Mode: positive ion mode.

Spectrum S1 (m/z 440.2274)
{"mass": [119.086, 157.101, 171.116, 213.127, 241.124, 245.117, 255.138, 273.149, 283.133, 287.128, 287.164, 297.148, 301.143, 305.138, 315.122, 315.159, 319.155, 329.175, 333.133, 333.170, 343.154, 347.185, 361.164, 365.158, 375.180, 393.152, 393.194, 407.211], "intensity": [32.9, 33.2, 32.3, 34.5, 32.3, 58.9, 49.3, 47.0, 45.2, 35.7, 44.0, 34.4, 61.7, 43.4, 31.1, 86.4, 32.8, 36.3, 32.2, 68.2, 50.7, 61.9, 49.4, 30.4, 73.1, 32.3, 100.0, 40.1], "annotation": ["C9H11+", "C12H13+", "C13H15+", "C15H17O+", "C16H17O2+ loss of C6H17NO6", "C15H17O3+ loss of C7H17NO5", "", "C17H21O3+ loss of C5H13NO5", "", "", "C18H23O3+ loss of C4H11NO5", "", "", "C17H21O5+ loss of C5H13NO3", "", "C19H23O4+ loss of C3H11NO4", "C18H23O5+ loss of C4H11NO3", "C20H25O4+ loss of C2H9NO4", "", "C19H25O5+ loss of C3H9NO3", "C20H23O5+ loss of C2H11NO3", "C20H27O5+ loss of C2H7NO3", "C20H25O6+ loss of C2H9NO2", "", "C21H27O6+ loss of CH7NO2", "", "", ""]}
What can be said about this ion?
C22H34NO8+; most likely C22H30O8 as [M+NH4]+. No structure assigned. Confidence 0.81. RT = 9.3 min

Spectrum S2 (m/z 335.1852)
{"mass": [93.070, 95.050, 95.086, 119.086, 139.075, 145.101, 155.106, 157.101, 159.117, 171.117, 173.096, 187.111, 197.132, 201.091, 215.107, 215.142, 229.122, 243.101, 243.138, 257.153, 275.128, 275.164, 285.148, 303.122, 303.159, 303.287, 317.174, 335.185], "intensity": [28.0, 24.5, 35.0, 31.2, 34.7, 29.0, 26.7, 26.6, 24.7, 23.0, 28.5, 26.6, 27.6, 29.9, 38.7, 28.6, 30.0, 36.7, 40.9, 40.0, 28.8, 32.6, 27.3, 29.8, 55.4, 100.0, 25.7, 46.3], "annotation": ["C7H9+", "C6H7O+", "C7H11+", "C9H11+", "C8H11O2+ loss of C11H16O3", "C11H13+ loss of C8H14O5", "C9H15O2+ loss of C10H12O3", "C12H13+ loss of C7H14O5", "C12H15+ loss of C7H12O5", "C13H15+ loss of C6H12O5", "C12H13O+ loss of C7H14O4", "C13H15O+ loss of C6H12O4", "C15H17+ loss of C4H10O5", "C13H13O2+ loss of C6H14O3", "C14H15O2+ loss of C5H12O3", "", "C15H17O2+ loss of C4H10O3", "", "C16H19O2+ loss of C3H8O3", "", "C16H19O4+ loss of C3H8O", "", "", "", "", "", "", "C19H27O5+ (precursor)"]}
Best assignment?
Best ion formula, uncertain: C19H27O5+. Confidence 0.78. RT = 9.3 min

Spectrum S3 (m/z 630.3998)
{"mass": [79.055, 81.071, 91.055, 93.070, 95.050, 95.086, 96.045, 105.070, 107.086, 109.065, 117.070, 119.086, 121.101, 128.071, 131.086, 133.101, 143.085, 145.101, 147.117, 149.096, 157.101, 159.117, 161.096, 171.117, 172.060, 175.111, 598.374, 630.401], "intensity": [6.6, 4.9, 5.2, 9.0, 5.1, 3.9, 24.2, 9.3, 6.8, 4.1, 3.5, 7.1, 3.5, 4.4, 7.0, 5.7, 4.6, 6.9, 3.2, 3.8, 3.7, 3.7, 4.7, 4.9, 20.4, 4.8, 100.0, 34.8], "annotation": ["C6H7+", "C6H9+", "C7H7+", "C7H9+", "C6H7O+", "", "C5H6NO+", "C8H9+", "C8H11+", "C7H9O+", "", "C9H11+", "", "C6H10NO2+", "C10H11+", "C10H13+", "C11H11+", "C11H13+", "", "", "", "", "C11H13O+", "C13H15+", "C7H10NO4+", "C12H15O+", "C35H52NO7+ loss of CH4O", "C36H56NO8+ (precursor)"]}
What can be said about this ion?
Best ion formula, uncertain: C36H56NO8+. Confidence 0.88. RT = 9.3 min

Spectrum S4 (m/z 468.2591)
{"mass": [88.022, 93.070, 95.086, 105.070, 107.086, 119.086, 133.101, 145.102, 148.043, 267.138, 283.115, 285.149, 309.148, 323.164, 327.123, 327.160, 341.138, 341.175, 355.191, 359.148, 359.186, 369.171, 373.202, 387.183, 401.198, 419.168, 419.208, 433.228], "intensity": [51.1, 45.8, 40.1, 48.4, 46.5, 50.3, 39.8, 38.3, 100.0, 36.9, 41.4, 35.8, 38.8, 44.0, 35.9, 39.5, 37.5, 65.4, 39.8, 54.2, 45.4, 41.9, 57.5, 42.1, 58.3, 62.2, 77.2, 44.2], "annotation": ["", "C7H9+", "C7H11+", "C8H9+", "C8H11+", "C9H11+", "C10H13+", "C11H13+", "", "", "", "", "", "", "", "", "", "C21H25O4+ loss of C3H13NO4", "C22H27O4+ loss of C2H11NO4", "", "C21H27O5+ loss of C3H11NO3", "C22H25O5+ loss of C2H13NO3", "C22H29O5+ loss of C2H9NO3", "", "C23H29O6+ loss of CH9NO2", "", "C23H31O7+ loss of CH7NO", ""]}
What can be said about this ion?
The ion is C24H38NO8+. Confidence 0.99. RT = 9.4 min

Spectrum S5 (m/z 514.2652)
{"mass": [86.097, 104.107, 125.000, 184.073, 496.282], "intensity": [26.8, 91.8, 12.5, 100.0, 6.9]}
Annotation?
Fragments with one fitting formula: 104.107 C5H14NO+, 86.097 C5H12N+. No formula scored well. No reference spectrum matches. RT = 9.4 min

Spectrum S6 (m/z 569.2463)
{"mass": [79.055, 81.071, 86.097, 97.011, 107.049, 111.027, 139.021, 141.037, 142.069, 146.009, 153.066, 169.134, 172.025, 173.009, 192.138, 194.154, 214.035, 220.133, 226.126, 254.121, 258.098, 286.093, 292.129, 299.124, 327.120, 355.114, 410.157, 438.151], "intensity": [31.0, 12.3, 96.3, 12.2, 61.4, 20.9, 12.8, 17.7, 16.2, 19.8, 19.4, 12.2, 11.8, 38.5, 69.2, 88.8, 15.5, 59.3, 38.0, 27.9, 100.0, 76.0, 19.6, 37.1, 36.4, 36.4, 19.7, 65.9], "annotation": ["C6H7+", "C6H9+", "C5H12N+", "C5H5S+", "C7H7O+", "C6H7S+", "C7H7OS+", "C7H9OS+", "C7H12NS+", "", "C7H9N2O2+", "C9H17N2O+", "", "", "C12H18NO+", "C12H20NO+", "", "C13H18NO2+", "C12H20NOS+", "C13H20NO2S+", "", "C11H18N4OS2+•", "", "C13H19N2O6+", "", "", "C19H28N3O3S2+ loss of C7H13NO3", "C20H28N3O4S2+ loss of C6H13NO2"]}
Which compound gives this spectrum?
C26H41N4O6S2+; most likely C26H40N4O6S2 as [M+H]+. No structure assigned. Confidence 0.79. RT = 9.4 min

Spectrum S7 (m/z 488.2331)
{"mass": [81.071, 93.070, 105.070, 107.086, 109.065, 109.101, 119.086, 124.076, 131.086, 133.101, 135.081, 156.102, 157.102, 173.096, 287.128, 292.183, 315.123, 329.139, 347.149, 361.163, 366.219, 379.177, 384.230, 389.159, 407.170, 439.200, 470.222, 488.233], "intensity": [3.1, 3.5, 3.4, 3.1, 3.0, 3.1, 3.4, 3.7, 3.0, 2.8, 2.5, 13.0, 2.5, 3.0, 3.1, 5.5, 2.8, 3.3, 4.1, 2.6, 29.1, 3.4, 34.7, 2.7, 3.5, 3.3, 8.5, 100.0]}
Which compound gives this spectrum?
Candidate ion formulas, none certain: C23H40NO6P2+, score 0.56. If right, neutral C23H39NO6P2, [M+H]+. Under C23H40NO6P2+: main product ions: 470.222 C23H38NO5P2+, 366.219 C20H33NO3P+, 173.096 C12H13O+, 157.102 C12H13+, 156.102 C8H14NO2+, 135.081 C9H11O+, 133.101 C10H13+, 131.086 C10H11+, 124.076 C7H10NO+, 119.086 C9H11+, 109.101 C8H13+, 109.065 C7H9O+, 107.086 C8H11+, 105.070 C8H9+, 93.070 C7H9+, 81.071 C6H9+. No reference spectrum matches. RT = 9.4 min

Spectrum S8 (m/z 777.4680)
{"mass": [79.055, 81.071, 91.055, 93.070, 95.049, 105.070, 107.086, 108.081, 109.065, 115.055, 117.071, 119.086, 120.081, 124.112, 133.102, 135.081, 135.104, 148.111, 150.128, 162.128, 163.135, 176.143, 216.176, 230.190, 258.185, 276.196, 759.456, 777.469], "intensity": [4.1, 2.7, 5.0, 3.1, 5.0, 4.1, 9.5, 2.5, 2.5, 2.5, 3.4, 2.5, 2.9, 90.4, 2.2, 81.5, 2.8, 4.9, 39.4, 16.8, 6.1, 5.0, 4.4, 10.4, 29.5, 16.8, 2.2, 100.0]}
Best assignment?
Fragments with one fitting formula: 162.128 C11H16N+, 150.128 C10H16N+, 135.081 C9H11O+, 124.112 C8H14N+, 107.086 C8H11+, 95.049 C6H7O+, 91.055 C7H7+. No formula scored well. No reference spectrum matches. RT = 9.4 min

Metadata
Source given for the study: environmental samples
Acquired on: Q Exactive
Extract: solid-phase extraction, PPL cartridge
Material: seawater dissolved organic matter
Setting: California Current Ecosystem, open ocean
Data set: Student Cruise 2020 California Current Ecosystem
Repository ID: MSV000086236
